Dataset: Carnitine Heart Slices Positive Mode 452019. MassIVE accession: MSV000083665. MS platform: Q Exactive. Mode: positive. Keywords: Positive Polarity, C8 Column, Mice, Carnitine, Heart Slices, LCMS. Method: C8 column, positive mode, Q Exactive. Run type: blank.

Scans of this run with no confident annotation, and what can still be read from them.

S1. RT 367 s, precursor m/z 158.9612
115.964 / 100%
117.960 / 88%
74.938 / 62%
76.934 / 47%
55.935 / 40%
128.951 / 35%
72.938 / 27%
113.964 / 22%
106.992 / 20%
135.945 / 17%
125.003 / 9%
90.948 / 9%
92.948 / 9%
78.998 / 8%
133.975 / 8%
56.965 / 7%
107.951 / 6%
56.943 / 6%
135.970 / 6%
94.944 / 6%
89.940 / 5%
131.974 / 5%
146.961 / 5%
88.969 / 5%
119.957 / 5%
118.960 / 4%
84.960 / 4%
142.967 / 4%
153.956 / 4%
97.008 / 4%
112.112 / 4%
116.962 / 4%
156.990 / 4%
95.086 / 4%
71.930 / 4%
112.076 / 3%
Likely inorganic or metal-containing ion. (p = 0.80)

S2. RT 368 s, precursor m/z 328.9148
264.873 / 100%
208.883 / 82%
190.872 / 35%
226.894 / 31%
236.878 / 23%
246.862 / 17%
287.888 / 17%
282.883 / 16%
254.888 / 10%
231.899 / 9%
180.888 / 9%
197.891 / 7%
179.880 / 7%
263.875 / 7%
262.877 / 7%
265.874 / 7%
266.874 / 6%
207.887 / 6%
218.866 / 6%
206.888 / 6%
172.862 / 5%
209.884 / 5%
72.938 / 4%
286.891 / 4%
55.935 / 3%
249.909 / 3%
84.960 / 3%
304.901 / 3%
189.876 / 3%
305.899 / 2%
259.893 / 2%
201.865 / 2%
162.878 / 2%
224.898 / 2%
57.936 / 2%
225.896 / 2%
Likely inorganic or metal-containing ion. (p = 0.80)

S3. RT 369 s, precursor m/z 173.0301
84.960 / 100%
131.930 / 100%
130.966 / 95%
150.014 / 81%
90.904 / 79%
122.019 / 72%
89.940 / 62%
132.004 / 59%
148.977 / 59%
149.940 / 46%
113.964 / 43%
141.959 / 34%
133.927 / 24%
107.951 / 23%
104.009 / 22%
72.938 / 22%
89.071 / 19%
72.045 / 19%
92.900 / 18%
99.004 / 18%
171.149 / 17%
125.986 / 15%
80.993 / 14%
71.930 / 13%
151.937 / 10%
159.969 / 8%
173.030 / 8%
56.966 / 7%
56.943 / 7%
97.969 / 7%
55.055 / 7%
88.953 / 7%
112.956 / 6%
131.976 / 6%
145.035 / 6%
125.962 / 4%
Likely inorganic or metal-containing ion. (p = 0.80)

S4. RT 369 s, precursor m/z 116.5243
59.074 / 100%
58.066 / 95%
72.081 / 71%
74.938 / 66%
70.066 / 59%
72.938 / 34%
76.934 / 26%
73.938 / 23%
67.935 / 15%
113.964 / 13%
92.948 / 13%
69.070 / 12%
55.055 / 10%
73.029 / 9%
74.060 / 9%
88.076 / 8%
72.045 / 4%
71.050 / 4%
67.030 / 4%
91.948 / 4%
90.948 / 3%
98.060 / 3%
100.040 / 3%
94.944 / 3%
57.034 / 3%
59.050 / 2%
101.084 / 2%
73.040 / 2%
No confident formula. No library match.

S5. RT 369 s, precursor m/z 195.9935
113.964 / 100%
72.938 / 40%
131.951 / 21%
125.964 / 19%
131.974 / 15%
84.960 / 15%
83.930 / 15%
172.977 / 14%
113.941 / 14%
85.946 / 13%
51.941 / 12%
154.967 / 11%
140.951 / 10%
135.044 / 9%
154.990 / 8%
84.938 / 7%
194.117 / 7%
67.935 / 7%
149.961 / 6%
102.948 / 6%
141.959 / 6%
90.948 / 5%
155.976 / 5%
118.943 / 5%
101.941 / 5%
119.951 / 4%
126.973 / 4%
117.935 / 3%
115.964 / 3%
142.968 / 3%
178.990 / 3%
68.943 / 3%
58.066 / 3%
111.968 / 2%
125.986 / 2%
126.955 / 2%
Likely inorganic or metal-containing ion. (p = 0.80)

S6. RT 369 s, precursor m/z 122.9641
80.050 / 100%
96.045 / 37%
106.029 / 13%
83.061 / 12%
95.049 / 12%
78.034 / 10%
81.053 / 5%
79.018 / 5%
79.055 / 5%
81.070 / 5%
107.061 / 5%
No confident formula. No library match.

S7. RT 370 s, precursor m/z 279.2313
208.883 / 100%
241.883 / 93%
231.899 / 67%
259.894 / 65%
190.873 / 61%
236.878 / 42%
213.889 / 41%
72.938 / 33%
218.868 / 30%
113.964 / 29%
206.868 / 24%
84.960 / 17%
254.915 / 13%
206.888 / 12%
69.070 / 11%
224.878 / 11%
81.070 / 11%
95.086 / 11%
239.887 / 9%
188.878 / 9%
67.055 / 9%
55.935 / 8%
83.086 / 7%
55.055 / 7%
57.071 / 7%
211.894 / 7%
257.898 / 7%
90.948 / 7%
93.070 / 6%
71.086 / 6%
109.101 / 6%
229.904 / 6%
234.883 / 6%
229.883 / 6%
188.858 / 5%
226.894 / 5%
Peaks explained: 95.086 C7H11+, 83.086 C6H11+, 81.070 C6H9+, 69.070 C5H9+, 67.055 C5H7+, 55.055 C4H7+. Best ion formula, uncertain: C18H31O2+. Much of the strong signal is not assigned to this ion.

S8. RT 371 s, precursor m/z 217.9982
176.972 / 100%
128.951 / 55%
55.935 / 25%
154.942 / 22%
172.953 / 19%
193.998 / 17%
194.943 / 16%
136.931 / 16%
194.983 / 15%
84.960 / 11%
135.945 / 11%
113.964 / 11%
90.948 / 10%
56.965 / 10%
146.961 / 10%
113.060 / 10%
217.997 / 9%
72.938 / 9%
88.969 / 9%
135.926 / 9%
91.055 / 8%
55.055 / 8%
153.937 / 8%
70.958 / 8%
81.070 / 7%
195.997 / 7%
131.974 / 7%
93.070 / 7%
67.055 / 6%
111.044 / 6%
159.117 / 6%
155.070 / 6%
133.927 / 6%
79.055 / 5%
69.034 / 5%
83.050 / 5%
Likely inorganic or metal-containing ion. (p = 0.80)

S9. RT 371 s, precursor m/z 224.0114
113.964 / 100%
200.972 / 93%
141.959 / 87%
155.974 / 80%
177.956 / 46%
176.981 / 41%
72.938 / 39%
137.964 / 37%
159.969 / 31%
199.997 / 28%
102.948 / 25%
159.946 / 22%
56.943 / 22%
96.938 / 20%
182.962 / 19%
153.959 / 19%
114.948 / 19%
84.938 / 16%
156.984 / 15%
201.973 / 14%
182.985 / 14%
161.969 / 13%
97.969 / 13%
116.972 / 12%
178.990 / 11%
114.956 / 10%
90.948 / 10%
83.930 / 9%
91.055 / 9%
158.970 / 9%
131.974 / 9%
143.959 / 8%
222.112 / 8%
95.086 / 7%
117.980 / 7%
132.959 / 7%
Likely inorganic or metal-containing ion. (p = 0.80)

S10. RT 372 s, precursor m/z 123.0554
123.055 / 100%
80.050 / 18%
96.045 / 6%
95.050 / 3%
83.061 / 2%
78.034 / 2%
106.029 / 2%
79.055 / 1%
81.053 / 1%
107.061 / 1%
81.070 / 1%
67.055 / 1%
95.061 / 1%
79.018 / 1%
Precursor loses HCN to 96.045, HNCO to 80.050. Assigned ions: 96.045 C5H6NO+, 80.050 C5H6N+. [M+H]+ of C6H6N2O; probably Nicotinamide, NC(=O)c1cccnc1 or a near isomer. Class: Pyridines and derivatives. (p = 0.83).
Chance of each structure for C6H6N2O [M+H]+: Nicotinamide, NC(=O)c1cccnc1: 0.49; not listed: 0.51

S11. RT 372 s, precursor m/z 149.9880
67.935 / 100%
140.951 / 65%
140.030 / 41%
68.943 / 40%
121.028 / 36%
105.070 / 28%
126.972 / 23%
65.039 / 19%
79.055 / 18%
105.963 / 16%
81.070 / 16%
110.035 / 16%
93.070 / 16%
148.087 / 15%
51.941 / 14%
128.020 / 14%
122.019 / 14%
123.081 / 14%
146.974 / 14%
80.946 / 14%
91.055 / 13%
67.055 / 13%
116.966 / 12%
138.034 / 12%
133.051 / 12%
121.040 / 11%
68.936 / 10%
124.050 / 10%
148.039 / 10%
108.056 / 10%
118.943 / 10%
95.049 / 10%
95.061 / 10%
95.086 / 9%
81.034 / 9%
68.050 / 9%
Likely inorganic or metal-containing ion. This scan alone may not settle the call. (p = 0.78)

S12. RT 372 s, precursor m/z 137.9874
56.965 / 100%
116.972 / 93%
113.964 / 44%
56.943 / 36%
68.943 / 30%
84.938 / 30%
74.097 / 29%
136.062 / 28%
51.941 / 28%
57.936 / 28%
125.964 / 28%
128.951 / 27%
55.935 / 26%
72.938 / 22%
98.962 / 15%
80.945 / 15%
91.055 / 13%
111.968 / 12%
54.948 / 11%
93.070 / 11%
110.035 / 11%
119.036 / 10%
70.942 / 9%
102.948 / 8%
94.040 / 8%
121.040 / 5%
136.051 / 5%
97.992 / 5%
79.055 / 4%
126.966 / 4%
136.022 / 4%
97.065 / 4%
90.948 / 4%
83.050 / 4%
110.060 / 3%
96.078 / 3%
Likely inorganic or metal-containing ion. (p = 0.80)

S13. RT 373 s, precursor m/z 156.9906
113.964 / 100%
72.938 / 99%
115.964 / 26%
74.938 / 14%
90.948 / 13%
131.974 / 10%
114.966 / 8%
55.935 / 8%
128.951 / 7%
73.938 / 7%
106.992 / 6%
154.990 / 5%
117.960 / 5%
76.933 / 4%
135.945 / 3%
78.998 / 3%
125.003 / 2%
Likely inorganic or metal-containing ion. (p = 0.80)

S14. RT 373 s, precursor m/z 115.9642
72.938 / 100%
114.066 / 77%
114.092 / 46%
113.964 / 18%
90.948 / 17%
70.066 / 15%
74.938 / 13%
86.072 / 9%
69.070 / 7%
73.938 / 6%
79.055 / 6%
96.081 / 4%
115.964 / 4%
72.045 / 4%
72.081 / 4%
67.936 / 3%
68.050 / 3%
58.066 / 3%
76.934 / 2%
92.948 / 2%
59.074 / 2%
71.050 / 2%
No confident formula. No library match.

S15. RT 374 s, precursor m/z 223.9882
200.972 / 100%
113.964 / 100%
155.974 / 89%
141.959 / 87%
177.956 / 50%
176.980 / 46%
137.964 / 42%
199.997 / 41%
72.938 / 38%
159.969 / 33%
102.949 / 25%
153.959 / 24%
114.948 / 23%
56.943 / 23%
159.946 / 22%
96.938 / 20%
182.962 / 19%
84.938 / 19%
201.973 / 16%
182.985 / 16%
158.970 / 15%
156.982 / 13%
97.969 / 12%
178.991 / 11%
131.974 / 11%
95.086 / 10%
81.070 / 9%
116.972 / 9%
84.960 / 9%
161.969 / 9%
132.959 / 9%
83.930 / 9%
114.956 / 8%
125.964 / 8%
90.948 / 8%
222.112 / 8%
Likely inorganic or metal-containing ion. (p = 0.80)
